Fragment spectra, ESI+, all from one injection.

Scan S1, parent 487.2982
strong (>30%): 263.0470 [C13H12O4P+] 319.1097 [C17H20O4P+] 375.1725 [C21H28O4P+]
medium (5-30%): 431.2356 [C25H36O4P+ loss of C4H8]
weak (<5%): 105.0703 109.1016 146.0640 150.0559 200.8703 280.0921 476.3944
-> Tentatively CC(C)(C)c1cc2c(c(C(C)(C)C)c1)OP(=O)(O)Oc1c(cc(C(C)(C)C)cc1C(C)(C)C)C2 (C29H43O4P, [M+H]+). Likely class: Organic phosphoric acids and derivatives. It comes off at 5.8 min.
Ranked candidates for C29H43O4P [M+H]+: CC(C)(C)c1cc2c(c(C(C)(C)C)c1)OP(=O)(O)Oc1c(cc(C(C)(C)C)cc1C(C)(C)C)C2: 0.54; CC(C)(C)c1ccc2c(C(C)(C)C)c1Cc1c(C(C)(C)C)ccc(c1C(C)(C)C)OP(=O)(O)O2: 0.04; COP1(=O)Oc2c(cc(C(C)(C)C)cc2C(C)(C)C)-c2cc(C(C)(C)C)cc(C(C)(C)C)c2O1: 0.04; CC(C)(C)c1cc2c(c(C(C)(C)C)c1)Cc1c(cc(C(C)(C)C)cc1C(C)(C)C)OP(=O)(O)O2: 0.04; something else: 0.34

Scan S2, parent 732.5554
strong (>30%): 81.0701 [C6H9+] 95.0856 [C7H11+] 575.5035 [C37H67O4+] 603.5352 [C39H71O4+]
medium (5-30%): 79.0544 [C6H7+] 83.0858 [C6H11+] 85.1012 [C6H13+] 93.0698 [C7H9+] 109.1014 [C8H13+] 121.1020 [C9H13+] 123.1166 [C9H15+] 169.0262 [C4H10O5P+] 409.3501
weak (<5%): 107.0851 [C8H11+] 113.0001 [CH6O4P+] 267.0370 516.1183 625.4962 [C37H70O5P+]
-> Likely formula C40H75O8P ([M+NH4]+, ion C40H79NO8P+). Likely class: Glycerophospholipids. It comes off at 6.0 min.
Ranked candidates for C40H75O8P [M+NH4]+: CCCCCC=CCC=CCCCCCCCC(=O)OC(COC(=O)CCCCCCCCCCCCCCC)COP(=O)(O)OCCC: 0.30; CCCCCC=CCC=CCCCCCCCCCC(=O)OC(COC(=O)CCCCCCCCCCCCCCC)COP(=O)(O)OC: 0.15; CCCCCCCCC=CCCCCCCCC(=O)OCC(COP(=O)(O)OC)OC(=O)CCCCCCCC=CCCCCCCCC: 0.12; something else: 0.43

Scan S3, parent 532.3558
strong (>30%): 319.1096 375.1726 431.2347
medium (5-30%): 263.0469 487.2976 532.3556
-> Losses from the precursor: C2H7N to 487.2976. Formula candidates: C31H51NO4P+ 0.36. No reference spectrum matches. It comes off at 5.8 min.

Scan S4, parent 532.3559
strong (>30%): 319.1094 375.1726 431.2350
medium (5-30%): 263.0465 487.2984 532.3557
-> Losses from the precursor: C2H7N to 487.2984. Formula candidates: C31H51NO4P+ 0.80. The first would be C31H50NO4P as [M+H]+. If C31H51NO4P+: peaks explained: 487.2984 C29H44O4P+, 431.2350 C25H36O4P+, 375.1726 C21H28O4P+, 319.1094 C17H20O4P+, 263.0465 C13H12O4P+. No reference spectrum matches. It comes off at 5.9 min.

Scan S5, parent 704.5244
strong (>30%): 575.5041 [C37H67O4+]
medium (5-30%): 81.0701 [C6H9+] 83.0858 [C6H11+] 95.0856 [C7H11+] 97.1011 [C7H13+] 109.1013 [C8H13+] 123.1170 [C9H15+] 169.0262 [C4H10O5P+]
weak (<5%): 79.0545 85.1014 [C6H13+] 93.0699 [C7H9+] 112.9999 119.0857 121.1013 239.2375 263.2367
-> [M+NH4]+ of C38H71O8P; a weak lead is CCCCCC=CCC=CCCCCCCCC(=O)OC(COC(=O)CCCCCCCCCCCCCCC)COP(=O)(O)OC or something close to it. Likely class: Glycerophospholipids. It comes off at 6.1 min.
Ranked candidates for C38H71O8P [M+NH4]+: CCCCCC=CCC=CCCCCCCCC(=O)OC(COC(=O)CCCCCCCCCCCCCCC)COP(=O)(O)OC: 0.55; CCCCCC=CCC=CCCCCCCCC(=O)OCC(COP(=O)(O)OC)OC(=O)CCCCCCCCCCCCCCC (in silico): 0.04; CCCCCC=CCCCCCCCC(=O)OCC(COP(=O)(O)OC)OC(=O)CCCCCCCC=CCCCCCCCCC: 0.03; something else: 0.38

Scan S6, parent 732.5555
strong (>30%): 81.0701 [C6H9+] 575.5039 [C37H67O4+] 603.5342 [C39H71O4+]
medium (5-30%): 83.0858 [C6H11+] 85.1013 [C6H13+] 93.0702 [C7H9+] 95.0857 [C7H11+] 109.1012 [C8H13+] 123.1169 [C9H15+] 169.0264 [C4H10O5P+]
weak (<5%): 97.1013 [C7H13+] 107.0856 [C8H11+] 112.9999 [CH6O4P+] 196.1273 469.2536 471.7517 488.4512 616.1855
-> Likely formula C40H75O8P ([M+NH4]+, ion C40H79NO8P+). It comes off at 6.1 min.
Ranked candidates for C40H75O8P [M+NH4]+: CCCCCC=CCC=CCCCCCCCC(=O)OC(COC(=O)CCCCCCCCCCCCCCC)COP(=O)(O)OCCC: 0.30; CCCCCC=CCC=CCCCCCCCCCC(=O)OC(COC(=O)CCCCCCCCCCCCCCC)COP(=O)(O)OC: 0.15; CCCCCCCCC=CCCCCCCCC(=O)OCC(COP(=O)(O)OC)OC(=O)CCCCCCCC=CCCCCCCCC: 0.12; something else: 0.43

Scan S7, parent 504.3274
strong (>30%): 305.1306 [C17H22O3P+] 319.1097 [C17H20O4P+] 361.1932 [C21H30O3P+] 375.1729 [C21H28O4P+] 417.2553 [C25H38O3P+ loss of C4H9NO] 431.2349 [C25H36O4P+ loss of C4H11N] 473.3191
medium (5-30%): 249.0677 [C13H14O3P+] 263.0467 [C13H12O4P+] 487.2984 [C29H44O4P+ loss of NH3]
-> Tentatively CC(C)(C)c1cc2c(c(C(C)(C)C)c1)OP(=O)(O)Oc1c(cc(C(C)(C)C)cc1C(C)(C)C)C2 (C29H43O4P, [M+NH4]+). A better scan would help confirm this. It comes off at 5.9 min.
Ranked candidates for C29H43O4P [M+NH4]+: CC(C)(C)c1cc2c(c(C(C)(C)C)c1)OP(=O)(O)Oc1c(cc(C(C)(C)C)cc1C(C)(C)C)C2: 0.56; something else: 0.44

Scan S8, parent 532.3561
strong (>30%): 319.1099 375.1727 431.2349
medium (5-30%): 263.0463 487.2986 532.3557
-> Losses from the precursor: C2H7N to 487.2986. Formula candidates: C31H51NO4P+ 0.77. The first would be C31H50NO4P as [M+H]+. If C31H51NO4P+: assigned ions: 487.2986 C29H44O4P+, 431.2349 C25H36O4P+, 375.1727 C21H28O4P+, 319.1099 C17H20O4P+, 263.0463 C13H12O4P+. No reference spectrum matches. It comes off at 6.0 min.

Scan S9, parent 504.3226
strong (>30%): 319.1100 [C17H20O4P+] 375.1721 [C21H28O4P+] 431.2332 [C25H36O4P+ loss of C4H11N]
medium (5-30%): 263.0470 [C13H12O4P+] 375.2080 [C22H32O3P+] 487.2961 [C29H44O4P+ loss of NH3]
weak (<5%): 319.1451 [C18H24O3P+]
-> Tentatively CC(C)(C)c1cc2c(c(C(C)(C)C)c1)OP(=O)(O)Oc1c(cc(C(C)(C)C)cc1C(C)(C)C)C2 (C29H43O4P, [M+NH4]+). It comes off at 6.0 min.
Ranked candidates for C29H43O4P [M+NH4]+: CC(C)(C)c1cc2c(c(C(C)(C)C)c1)OP(=O)(O)Oc1c(cc(C(C)(C)C)cc1C(C)(C)C)C2: 0.63; something else: 0.37

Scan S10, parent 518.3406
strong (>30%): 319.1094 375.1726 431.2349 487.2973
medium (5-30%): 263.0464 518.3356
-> Losses from the precursor: CH5N to 487.2973. Formula candidates: C30H49NO4P+ 0.35. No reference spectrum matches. It comes off at 5.9 min.

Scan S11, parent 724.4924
strong (>30%): 93.0701 [C7H9+] 595.4731
medium (5-30%): 79.0544 [C6H7+] 81.0702 [C6H9+] 91.0543 [C7H7+] 95.0857 [C7H11+] 105.0699 [C8H9+] 107.0856 [C8H11+] 109.1013 [C8H13+] 119.0859 [C9H11+] 121.1015 [C9H13+] 133.1013 [C10H13+] 135.1172 [C10H15+] 169.0261 [C4H10O5P+] 261.2210 [C18H29O+]
weak (<5%): 83.0857 [C6H11+] 145.1013 [C11H13+] 147.1171 [C11H15+]
-> Ion formula probably C40H71NO8P+. It comes off at 5.9 min.

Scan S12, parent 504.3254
strong (>30%): 319.1098 [C17H20O4P+] 375.1727 [C21H28O4P+] 431.2349 [C25H36O4P+ loss of C4H11N]
medium (5-30%): 263.0466 [C13H12O4P+] 487.2973 [C29H44O4P+ loss of NH3]
-> Tentatively CC(C)(C)c1cc2c(c(C(C)(C)C)c1)OP(=O)(O)Oc1c(cc(C(C)(C)C)cc1C(C)(C)C)C2 (C29H43O4P, [M+NH4]+). It comes off at 6.0 min.
Ranked candidates for C29H43O4P [M+NH4]+: CC(C)(C)c1cc2c(c(C(C)(C)C)c1)OP(=O)(O)Oc1c(cc(C(C)(C)C)cc1C(C)(C)C)C2: 0.63; something else: 0.37

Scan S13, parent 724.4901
strong (>30%): 93.0701 [C7H9+] 595.4728
medium (5-30%): 79.0544 [C6H7+] 81.0703 [C6H9+] 86.0966 91.0543 [C7H7+] 95.0857 [C7H11+] 105.0705 [C8H9+] 107.0855 [C8H11+] 109.1014 [C8H13+] 119.0858 [C9H11+] 121.1013 [C9H13+] 131.0857 [C10H11+] 133.1017 [C10H13+] 135.1173 [C10H15+] 169.0263 [C4H10O5P+]
weak (<5%): 145.1017 [C11H13+] 149.1326 [C11H17+]
-> Ion formula probably C40H71NO8P+. It comes off at 5.8 min.

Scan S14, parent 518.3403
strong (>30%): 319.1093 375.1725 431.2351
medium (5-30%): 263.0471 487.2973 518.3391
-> Losses from the precursor: CH5N to 487.2973. Formula candidates: C30H49NO4P+ 0.39. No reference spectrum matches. It comes off at 5.8 min.

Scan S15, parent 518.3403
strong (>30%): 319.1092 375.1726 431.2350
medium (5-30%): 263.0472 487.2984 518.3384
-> Losses from the precursor: CH5N to 487.2984. Formula candidates: C30H49NO4P+ 0.35. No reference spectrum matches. It comes off at 6.0 min.

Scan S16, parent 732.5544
strong (>30%): 95.0858 [C7H11+] 575.5047 [C37H67O4+] 603.5327
medium (5-30%): 81.0703 [C6H9+] 83.0858 [C6H11+] 85.1014 [C6H13+] 93.0699 [C7H9+] 109.1014 [C8H13+] 123.1170 [C9H15+] 169.0262 [C4H10O5P+]
weak (<5%): 97.1010 [C7H13+] 107.0859 119.0854 121.1017 133.1019 137.1327 [C10H17+] 147.1176 483.1858
-> Likely formula C40H75O8P ([M+NH4]+, ion C40H79NO8P+). It comes off at 5.9 min.
Ranked candidates for C40H75O8P [M+NH4]+: CCCCCC=CCC=CCCCCCCCC(=O)OC(COC(=O)CCCCCCCCCCCCCCC)COP(=O)(O)OCCC: 0.30; CCCCCC=CCC=CCCCCCCCCCC(=O)OC(COC(=O)CCCCCCCCCCCCCCC)COP(=O)(O)OC: 0.15; CCCCCCCCC=CCCCCCCCC(=O)OCC(COP(=O)(O)OC)OC(=O)CCCCCCCC=CCCCCCCCC: 0.12; something else: 0.43

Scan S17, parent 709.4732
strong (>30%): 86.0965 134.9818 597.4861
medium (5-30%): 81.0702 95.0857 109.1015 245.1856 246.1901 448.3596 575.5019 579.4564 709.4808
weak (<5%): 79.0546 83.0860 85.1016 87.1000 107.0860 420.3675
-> Small ions: 109.1015 C8H13+, 95.0857 C7H11+, 86.0965 C5H12N+, 81.0702 C6H9+. Often a marker: 86.0965 (leucine or isoleucine immonium); isomers are possible. No formula scored well. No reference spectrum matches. It comes off at 5.8 min.

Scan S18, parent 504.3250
strong (>30%): 319.1099 [C17H20O4P+] 375.1725 [C21H28O4P+] 431.2349 [C25H36O4P+ loss of C4H11N]
medium (5-30%): 263.0471 [C13H12O4P+] 487.2986 [C29H44O4P+ loss of NH3]
weak (<5%): 319.0749
-> Tentatively CC(C)(C)c1cc2c(c(C(C)(C)C)c1)OP(=O)(O)Oc1c(cc(C(C)(C)C)cc1C(C)(C)C)C2 (C29H43O4P, [M+NH4]+). It comes off at 6.1 min.
Ranked candidates for C29H43O4P [M+NH4]+: CC(C)(C)c1cc2c(c(C(C)(C)C)c1)OP(=O)(O)Oc1c(cc(C(C)(C)C)cc1C(C)(C)C)C2: 0.63; something else: 0.37

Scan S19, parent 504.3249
strong (>30%): 319.1095 [C17H20O4P+] 375.1727 [C21H28O4P+] 431.2352 [C25H36O4P+ loss of C4H11N]
medium (5-30%): 263.0471 [C13H12O4P+] 487.2981 [C29H44O4P+ loss of NH3]
-> Tentatively CC(C)(C)c1cc2c(c(C(C)(C)C)c1)OP(=O)(O)Oc1c(cc(C(C)(C)C)cc1C(C)(C)C)C2 (C29H43O4P, [M+NH4]+). It comes off at 5.9 min.
Ranked candidates for C29H43O4P [M+NH4]+: CC(C)(C)c1cc2c(c(C(C)(C)C)c1)OP(=O)(O)Oc1c(cc(C(C)(C)C)cc1C(C)(C)C)C2: 0.63; something else: 0.37

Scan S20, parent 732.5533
strong (>30%): 95.0856 [C7H11+] 575.5037 [C37H67O4+] 603.5361 [C39H71O4+]
medium (5-30%): 81.0702 [C6H9+] 83.0861 [C6H11+] 85.1013 [C6H13+] 107.0855 [C8H11+] 109.1013 [C8H13+] 121.1012 [C9H13+] 123.1168 [C9H15+] 169.0266 [C4H10O5P+]
weak (<5%): 79.0547 [C6H7+] 93.0705 97.1010 [C7H13+] 112.9999 137.1329 337.2744 409.3510
-> Likely formula C40H75O8P ([M+NH4]+, ion C40H79NO8P+). Likely class: Glycerophospholipids. It comes off at 6.0 min.
Ranked candidates for C40H75O8P [M+NH4]+: CCCCCC=CCC=CCCCCCCCC(=O)OC(COC(=O)CCCCCCCCCCCCCCC)COP(=O)(O)OCCC: 0.30; CCCCCC=CCC=CCCCCCCCCCC(=O)OC(COC(=O)CCCCCCCCCCCCCCC)COP(=O)(O)OC: 0.15; CCCCCCCCC=CCCCCCCCC(=O)OCC(COP(=O)(O)OC)OC(=O)CCCCCCCC=CCCCCCCCC: 0.12; something else: 0.43

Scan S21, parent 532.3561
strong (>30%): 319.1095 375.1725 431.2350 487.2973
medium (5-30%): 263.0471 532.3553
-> Losses from the precursor: C2H7N to 487.2973. Formula candidates: C31H51NO4P+ 0.41. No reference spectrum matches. It comes off at 6.1 min.

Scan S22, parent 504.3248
strong (>30%): 319.1096 [C17H20O4P+] 375.1726 [C21H28O4P+] 431.2352 [C25H36O4P+ loss of C4H11N]
medium (5-30%): 263.0467 [C13H12O4P+] 487.2979 [C29H44O4P+ loss of NH3]
-> Tentatively CC(C)(C)c1cc2c(c(C(C)(C)C)c1)OP(=O)(O)Oc1c(cc(C(C)(C)C)cc1C(C)(C)C)C2 (C29H43O4P, [M+NH4]+). It comes off at 5.8 min.
Ranked candidates for C29H43O4P [M+NH4]+: CC(C)(C)c1cc2c(c(C(C)(C)C)c1)OP(=O)(O)Oc1c(cc(C(C)(C)C)cc1C(C)(C)C)C2: 0.63; something else: 0.37

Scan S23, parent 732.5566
strong (>30%): 81.0703 [C6H9+] 95.0857 [C7H11+] 575.5033 [C37H67O4+] 603.5349 [C39H71O4+]
medium (5-30%): 83.0859 [C6H11+] 85.1013 [C6H13+] 109.1015 [C8H13+] 123.1168 [C9H15+] 169.0266 [C4H10O5P+]
weak (<5%): 91.0542 97.1014 107.0855 112.9999 119.0845 121.1012 134.9816 263.2372 620.4733
-> Likely formula C40H75O8P ([M+NH4]+, ion C40H79NO8P+). Likely class: Glycerophospholipids. It comes off at 5.8 min.
Ranked candidates for C40H75O8P [M+NH4]+: CCCCCC=CCC=CCCCCCCCC(=O)OC(COC(=O)CCCCCCCCCCCCCCC)COP(=O)(O)OCCC: 0.30; CCCCCC=CCC=CCCCCCCCCCC(=O)OC(COC(=O)CCCCCCCCCCCCCCC)COP(=O)(O)OC: 0.15; CCCCCCCCC=CCCCCCCCC(=O)OCC(COP(=O)(O)OC)OC(=O)CCCCCCCC=CCCCCCCCC: 0.12; something else: 0.43

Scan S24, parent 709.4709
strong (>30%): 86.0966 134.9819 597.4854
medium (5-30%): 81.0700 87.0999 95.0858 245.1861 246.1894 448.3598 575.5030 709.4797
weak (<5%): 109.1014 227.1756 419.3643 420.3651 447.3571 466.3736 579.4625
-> Small ions: 95.0858 C7H11+, 86.0966 C5H12N+, 81.0700 C6H9+. Often a marker: 86.0966 (leucine or isoleucine immonium); isomers are possible. No formula scored well. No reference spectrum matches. It comes off at 5.8 min.

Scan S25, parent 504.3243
strong (>30%): 319.1098 [C17H20O4P+] 361.1933 [C21H30O3P+] 375.1726 [C21H28O4P+] 431.2352 [C25H36O4P+ loss of C4H11N]
medium (5-30%): 249.0668 [C13H14O3P+] 263.0471 [C13H12O4P+] 305.1301 [C17H22O3P+] 417.2564 [C25H38O3P+ loss of C4H9NO] 473.3174 487.2975 [C29H44O4P+ loss of NH3]
-> Tentatively CC(C)(C)c1cc2c(c(C(C)(C)C)c1)OP(=O)(O)Oc1c(cc(C(C)(C)C)cc1C(C)(C)C)C2 (C29H43O4P, [M+NH4]+). A better scan would help confirm this. It comes off at 5.9 min.
Ranked candidates for C29H43O4P [M+NH4]+: CC(C)(C)c1cc2c(c(C(C)(C)C)c1)OP(=O)(O)Oc1c(cc(C(C)(C)C)cc1C(C)(C)C)C2: 0.57; something else: 0.43

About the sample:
Source: Cucumis melo
Instrument: Q Exactive
Run details: treatment: Bacillus FZB42; material: root
Data set: bacterized plants
